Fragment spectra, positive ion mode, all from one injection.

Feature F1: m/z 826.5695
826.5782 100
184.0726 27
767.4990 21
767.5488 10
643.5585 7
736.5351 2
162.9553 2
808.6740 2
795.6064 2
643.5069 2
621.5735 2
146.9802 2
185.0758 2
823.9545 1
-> Best ion formula, uncertain: C47H82NNaO7P+. This ion alone may not settle the call. RT = 7.8 min.
Peak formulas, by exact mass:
826.5782 C47H82NNaO7P+ (precursor)
767.4990 C44H73NaO7P+ (C3H9N lost)
736.5351 C44H76NNaO4P+ (C3H6O3 lost)

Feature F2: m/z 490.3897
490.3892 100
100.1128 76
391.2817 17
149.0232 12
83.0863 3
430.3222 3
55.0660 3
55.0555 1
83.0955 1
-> Likely formula C30H51NO4 ([M+H]+, ion C30H52NO4+). RT = 7.8 min.
Peak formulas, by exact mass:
490.3892 C30H52NO4+ (precursor)
391.2817 C24H39O4+ (C6H13N lost)
149.0232 C8H5O3+
100.1128 C6H14N+
83.0863 C6H11+

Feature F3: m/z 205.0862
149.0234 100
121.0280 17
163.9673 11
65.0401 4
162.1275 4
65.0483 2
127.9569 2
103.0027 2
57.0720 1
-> Likely Monobutyl phthalate, CCCCOC(=O)c1ccccc1C(=O)O or a close isomer (C12H14O4, [M+H-H2O]+). Class: Benzene and substituted derivatives. RT = 7.9 min.
Peak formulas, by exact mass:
149.0234 C8H5O3+ (C4H8 lost)
121.0280 C7H5O2+ (C5H8O lost)
Chance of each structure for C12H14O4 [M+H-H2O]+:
39% Monobutyl phthalate, CCCCOC(=O)c1ccccc1C(=O)O
61% none of these

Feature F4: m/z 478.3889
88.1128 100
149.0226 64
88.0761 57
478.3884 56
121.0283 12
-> Best ion formula, uncertain: C29H52NO4+. A better scan would help confirm this. RT = 7.9 min.
Peak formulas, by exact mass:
478.3884 C29H52NO4+ (precursor)
149.0226 C8H5O3+
121.0283 C7H5O2+
88.1128 C5H14N+
88.0761 C4H10NO+

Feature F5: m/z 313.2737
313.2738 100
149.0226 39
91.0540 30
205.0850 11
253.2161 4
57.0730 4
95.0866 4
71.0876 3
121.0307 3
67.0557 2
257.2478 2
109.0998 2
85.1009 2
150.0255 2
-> Ion formula C19H37O3+; adduct and structure open. RT = 8.0 min

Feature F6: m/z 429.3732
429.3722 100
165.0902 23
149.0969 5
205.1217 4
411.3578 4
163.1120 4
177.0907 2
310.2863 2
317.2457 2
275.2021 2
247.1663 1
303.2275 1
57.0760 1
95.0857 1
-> Likely formula C29H48O2 ([M+H]+, ion C29H49O2+). Class: Prenol lipids. RT = 8.0 min.
Peak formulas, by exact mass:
429.3722 C29H49O2+ (precursor)
317.2457 C21H33O2+
275.2021 C18H27O2+
205.1217 C13H17O2+
177.0907 C11H13O2+
165.0902 C10H13O2+
163.1120 C11H15O+
149.0969 C10H13O+
95.0857 C7H11+
Chance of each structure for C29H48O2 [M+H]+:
38% CC(=CCCC(C)CCCC1(C)CCc2c(C)c(O)c(C)c(C)c2O1)CCCC(C)C
4% C=C(C)C(CCC(C)CCCC(C)C)CCC1(C)CCc2c(C)c(O)c(C)c(C)c2O1
58% none of these

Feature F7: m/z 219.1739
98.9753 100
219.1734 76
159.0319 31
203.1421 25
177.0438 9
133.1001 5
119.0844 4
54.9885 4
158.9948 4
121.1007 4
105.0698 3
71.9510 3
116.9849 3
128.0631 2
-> Ion formula C15H23O+; adduct and structure open. A better scan would help confirm this. Some main peaks are unassigned, so the spectrum may be mixed. RT = 8.0 min

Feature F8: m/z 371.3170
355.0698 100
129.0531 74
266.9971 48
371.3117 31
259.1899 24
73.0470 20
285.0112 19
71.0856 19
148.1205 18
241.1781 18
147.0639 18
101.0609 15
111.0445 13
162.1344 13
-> Ion formula C22H43O4+; adduct and structure open. RT = 8.0 min

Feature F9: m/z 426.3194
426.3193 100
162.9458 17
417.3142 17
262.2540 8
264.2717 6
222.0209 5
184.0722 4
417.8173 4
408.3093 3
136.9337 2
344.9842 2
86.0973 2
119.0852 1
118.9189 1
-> Neutral losses: H2O to 408.3093. By mass alone: 119.0852 C9H11+, 86.0973 C5H12N+. No confident formula. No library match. RT = 8.1 min

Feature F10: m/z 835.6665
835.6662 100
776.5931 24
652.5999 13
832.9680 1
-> Probably SM 42:2;O2, C47H93N2O6P, as [M+Na]+. RT = 8.1 min.
Peak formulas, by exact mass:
835.6662 C47H93N2NaO6P+ (precursor)
776.5931 C44H84NNaO6P+ (C3H9N lost)

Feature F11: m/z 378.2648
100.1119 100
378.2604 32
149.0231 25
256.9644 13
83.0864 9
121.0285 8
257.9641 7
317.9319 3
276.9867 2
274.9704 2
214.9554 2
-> Likely formula C22H35NO4 ([M+H]+, ion C22H36NO4+). Class: Benzene and substituted derivatives. RT = 8.1 min.
Peak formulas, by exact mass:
378.2604 C22H36NO4+ (precursor)
149.0231 C8H5O3+
121.0285 C7H5O2+
100.1119 C6H14N+
83.0864 C6H11+

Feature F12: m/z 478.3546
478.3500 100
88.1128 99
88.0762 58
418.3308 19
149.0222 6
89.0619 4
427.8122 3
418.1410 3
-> Neutral losses: C2H4O2 to 418.3308. Ranked ion formulas (unconfirmed): C28H48NO5+ (81% of fragment height). If right, neutral C28H47NO5, [M+H]+. Assuming C28H48NO5+: main product ions: 418.3308 C26H44NO3+, 149.0222 C8H5O3+, 88.1128 C5H14N+, 88.0762 C4H10NO+. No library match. RT = 8.1 min

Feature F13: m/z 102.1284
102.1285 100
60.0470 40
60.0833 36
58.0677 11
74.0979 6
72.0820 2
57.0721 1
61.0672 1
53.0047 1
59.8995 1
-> Best ion formula, uncertain: C6H16N+. RT = 8.1 min

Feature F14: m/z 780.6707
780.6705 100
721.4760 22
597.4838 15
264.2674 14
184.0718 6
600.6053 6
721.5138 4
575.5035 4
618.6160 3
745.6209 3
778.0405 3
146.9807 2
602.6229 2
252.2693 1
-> Best ion formula, uncertain: C47H90NO7+. RT = 8.2 min

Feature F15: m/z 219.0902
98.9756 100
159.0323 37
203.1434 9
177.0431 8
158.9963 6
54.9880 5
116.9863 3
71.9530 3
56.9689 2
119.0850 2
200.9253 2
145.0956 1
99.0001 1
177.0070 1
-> Reads as metal adduct ion. RT = 8.3 min

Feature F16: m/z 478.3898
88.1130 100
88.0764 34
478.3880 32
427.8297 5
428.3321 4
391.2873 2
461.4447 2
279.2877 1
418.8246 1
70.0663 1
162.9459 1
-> Best ion formula, uncertain: C29H52NO4+. RT = 8.3 min.
Peak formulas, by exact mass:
478.3880 C29H52NO4+ (precursor)
88.1130 C5H14N+
88.0764 C4H10NO+

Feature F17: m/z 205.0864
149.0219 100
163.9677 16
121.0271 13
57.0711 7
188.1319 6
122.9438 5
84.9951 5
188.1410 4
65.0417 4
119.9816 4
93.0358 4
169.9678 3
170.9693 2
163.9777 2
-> Likely Monobutyl phthalate, CCCCOC(=O)c1ccccc1C(=O)O or a close isomer (C12H14O4, [M+H-H2O]+). Class: Benzene and substituted derivatives. RT = 8.4 min.
Peak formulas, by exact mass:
149.0219 C8H5O3+ (C4H8 lost)
121.0271 C7H5O2+ (C5H8O lost)
Chance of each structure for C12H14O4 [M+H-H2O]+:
39% Monobutyl phthalate, CCCCOC(=O)c1ccccc1C(=O)O
61% none of these

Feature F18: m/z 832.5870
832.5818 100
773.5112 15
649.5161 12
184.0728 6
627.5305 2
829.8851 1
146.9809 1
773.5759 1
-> Likely formula C46H84NO8P ([M+Na]+, ion C46H84NNaO8P+). Class: Glycerophospholipids. RT = 8.4 min.
Peak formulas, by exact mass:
832.5818 C46H84NNaO8P+ (precursor)
773.5112 C43H75NaO8P+ (C3H9N lost)
146.9809 C2H5NaO4P+

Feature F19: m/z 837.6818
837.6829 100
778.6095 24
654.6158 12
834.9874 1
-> Probably SM 42:1;O2, C47H95N2O6P, as [M+Na]+. RT = 8.4 min.
Peak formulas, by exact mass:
837.6829 C47H95N2NaO6P+ (precursor)
778.6095 C44H86NNaO6P+ (C3H9N lost)

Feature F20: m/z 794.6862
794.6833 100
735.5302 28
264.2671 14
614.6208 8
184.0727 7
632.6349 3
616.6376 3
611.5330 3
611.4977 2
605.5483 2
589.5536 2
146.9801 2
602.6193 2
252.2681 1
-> Ion formula C48H92NO7+; adduct and structure open. Class: Sphingolipids. RT = 8.4 min.
Peak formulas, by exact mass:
794.6833 C48H92NO7+ (precursor)
632.6349 C42H82NO2+
616.6376 C42H82NO+
614.6208 C42H80NO+
605.5483 C39H73O4+
602.6193 C41H80NO+
589.5536 C39H73O3+
264.2671 C18H34N+
252.2681 C17H34N+
184.0727 C9H12O4+•

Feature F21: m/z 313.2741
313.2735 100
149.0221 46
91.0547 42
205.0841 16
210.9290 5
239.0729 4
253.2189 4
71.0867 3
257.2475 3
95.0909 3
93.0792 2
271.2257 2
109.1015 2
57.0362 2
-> Ion formula C19H37O3+; adduct and structure open. A better scan would help confirm this. RT = 8.4 min

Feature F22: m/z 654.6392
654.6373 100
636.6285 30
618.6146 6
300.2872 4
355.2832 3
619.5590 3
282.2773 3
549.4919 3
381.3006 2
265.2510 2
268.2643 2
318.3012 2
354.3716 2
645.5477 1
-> A weak lead: Cer 41:0;O3, C41H83NO4, [M+H]+. RT = 8.5 min.
Peak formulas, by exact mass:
654.6373 C41H84NO4+ (precursor)
636.6285 C41H82NO3+ (H2O lost)
618.6146 C41H80NO2+ (2 H2O lost)
355.2832 C21H39O4+
354.3716 C23H48NO+
318.3012 C18H40NO3+
300.2872 C18H38NO2+
282.2773 C18H36NO+
268.2643 C17H34NO+
265.2510 C18H33O+

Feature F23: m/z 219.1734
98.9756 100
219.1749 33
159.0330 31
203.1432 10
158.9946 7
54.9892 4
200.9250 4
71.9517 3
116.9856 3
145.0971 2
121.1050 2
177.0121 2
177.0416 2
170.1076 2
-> Best ion formula, uncertain: C15H23O+. This spectrum alone may not be enough to confirm it. Some main peaks are unassigned, so the spectrum may be mixed. RT = 8.5 min

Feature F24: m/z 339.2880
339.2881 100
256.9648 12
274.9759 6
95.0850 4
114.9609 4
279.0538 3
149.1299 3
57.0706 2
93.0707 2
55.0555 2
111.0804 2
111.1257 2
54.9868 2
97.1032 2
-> Ion formula C21H39O3+; adduct and structure open. A better scan would help confirm this. RT = 8.5 min

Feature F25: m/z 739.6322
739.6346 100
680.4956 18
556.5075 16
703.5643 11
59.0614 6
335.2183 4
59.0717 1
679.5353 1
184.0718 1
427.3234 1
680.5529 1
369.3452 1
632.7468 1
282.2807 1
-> Best ion formula, uncertain: C47H83N2O4+. This ion alone may not settle the call. RT = 8.6 min

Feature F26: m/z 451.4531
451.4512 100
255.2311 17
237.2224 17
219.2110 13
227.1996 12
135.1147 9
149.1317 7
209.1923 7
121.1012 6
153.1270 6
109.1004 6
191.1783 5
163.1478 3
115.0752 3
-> Best ion formula, uncertain: C30H59O2+. RT = 8.8 min.
Peak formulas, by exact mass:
451.4512 C30H59O2+ (precursor)
255.2311 C16H31O2+
237.2224 C16H29O+
227.1996 C14H27O2+
219.2110 C16H27+
191.1783 C14H23+
163.1478 C12H19+
153.1270 C10H17O+
149.1317 C11H17+
121.1012 C9H13+
115.0752 C6H11O2+
109.1004 C8H13+

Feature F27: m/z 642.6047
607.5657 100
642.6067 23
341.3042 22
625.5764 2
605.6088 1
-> Best ion formula, uncertain: C39H80NO5+. RT = 8.9 min.
Peak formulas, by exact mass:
642.6067 C39H80NO5+ (precursor)
607.5657 C39H75O4+ (H2O + NH3 lost)
341.3042 C21H41O3+

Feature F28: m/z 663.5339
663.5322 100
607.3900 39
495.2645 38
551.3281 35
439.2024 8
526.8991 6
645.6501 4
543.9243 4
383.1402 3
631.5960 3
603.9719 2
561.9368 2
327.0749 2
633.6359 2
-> Ion formula C39H76KO5+; adduct and structure open. This ion alone may not settle the call. RT = 8.9 min

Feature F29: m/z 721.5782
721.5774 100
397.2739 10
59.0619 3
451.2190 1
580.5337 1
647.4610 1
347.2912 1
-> Ranked ion formulas (unconfirmed): C40H82O8P+ (58% of fragment height). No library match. RT = 9.1 min

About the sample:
Species: Ovis aries
Treatment: gestational BPA
Material: plasma
Dose: medium
Project: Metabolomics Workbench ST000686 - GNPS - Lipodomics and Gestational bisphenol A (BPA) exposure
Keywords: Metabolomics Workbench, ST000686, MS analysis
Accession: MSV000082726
